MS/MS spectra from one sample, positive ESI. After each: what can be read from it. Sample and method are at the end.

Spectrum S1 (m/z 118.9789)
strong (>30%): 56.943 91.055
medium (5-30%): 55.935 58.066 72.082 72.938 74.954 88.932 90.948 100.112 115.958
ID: Likely inorganic or metal-containing ion. Confidence 0.80. RT 22.9 min. CE 30.

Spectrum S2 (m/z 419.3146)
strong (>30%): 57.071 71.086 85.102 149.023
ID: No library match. Formula: undetermined. Low-mass fragments fit 85.102 C6H13+, 71.086 C5H11+. RT 22.9 min. CE 30.

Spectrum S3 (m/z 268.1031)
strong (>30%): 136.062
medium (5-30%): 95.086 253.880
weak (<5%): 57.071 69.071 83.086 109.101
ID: Fragment formulas: 136.062 C5H6N5+, 95.086 C7H11+, 83.086 C6H11+, 69.071 C5H9+. Tentatively Adenosine, Nc1ncnc2c1ncn2C1OC(CO)C(O)C1O (C10H13N5O4, [M+H]+). Likely class: Purine nucleosides. Confidence 0.54. RT 22.9 min. CE 30.
Ranked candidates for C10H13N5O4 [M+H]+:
- Adenosine, Nc1ncnc2c1ncn2C1OC(CO)C(O)C1O 54%
- something else 46%

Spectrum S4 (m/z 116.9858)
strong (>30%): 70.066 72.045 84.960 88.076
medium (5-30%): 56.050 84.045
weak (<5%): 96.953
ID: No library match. Formula: undetermined. Mass differences fit CH4O to 84.960. RT 22.9 min. CE 30.

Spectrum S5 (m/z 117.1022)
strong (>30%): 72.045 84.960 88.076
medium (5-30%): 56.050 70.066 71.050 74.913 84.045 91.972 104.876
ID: Assigned ions: 88.076 C4H10NO+, 72.045 C3H6NO+, 71.050 C4H7O+, 70.066 C4H8N+. C5H13N2O+; most likely C5H12N2O as [M+H]+. No structure assigned. Confidence 0.90. The spectrum may be mixed. RT 22.9 min. CE 30.
Ranked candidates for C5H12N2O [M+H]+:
- Tetramethylurea, CN(C)C(=O)N(C)C 56%
- something else 44%

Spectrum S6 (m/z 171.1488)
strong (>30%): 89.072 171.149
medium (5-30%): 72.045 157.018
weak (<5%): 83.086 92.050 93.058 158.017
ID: Main product ions: 92.050 C6H6N+, 89.072 C3H9N2O+, 83.086 C6H11+, 72.045 C3H6NO+. Tentatively 3-Cyclohexyl-1,1-dimethylurea, CN(C)C(=O)NC1CCCCC1 (C9H18N2O, [M+H]+). Confidence 0.64. RT 22.9 min. CE 30.
Ranked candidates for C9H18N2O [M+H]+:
- 3-Cyclohexyl-1,1-dimethylurea, CN(C)C(=O)NC1CCCCC1 64%
- something else 36%

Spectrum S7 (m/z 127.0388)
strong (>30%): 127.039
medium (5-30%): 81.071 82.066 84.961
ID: Ion formula C6H7O3+; adduct and structure open. This scan alone may not settle the call. RT 22.9 min. CE 30.

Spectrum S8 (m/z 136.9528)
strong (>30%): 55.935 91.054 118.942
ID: Likely inorganic or metal-containing ion. This scan alone may not settle the call. Confidence 0.78. RT 22.9 min. CE 30.

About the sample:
Organism: Homo sapiens
MS platform: Agilent 6545 QTOF
Preparation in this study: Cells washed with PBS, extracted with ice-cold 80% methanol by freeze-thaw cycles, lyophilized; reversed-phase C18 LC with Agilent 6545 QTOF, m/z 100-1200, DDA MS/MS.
This injection: strain: MDA-MB-231; extract: 80% methanol; material: breast cancer cells; genotype: KDM2B knockdown (shKDM2B); chromatography: Reversed phase; Agilent InfityLab Poroshell 120 SB-C18 (100 x 2.1mm, 2.7um)
Study: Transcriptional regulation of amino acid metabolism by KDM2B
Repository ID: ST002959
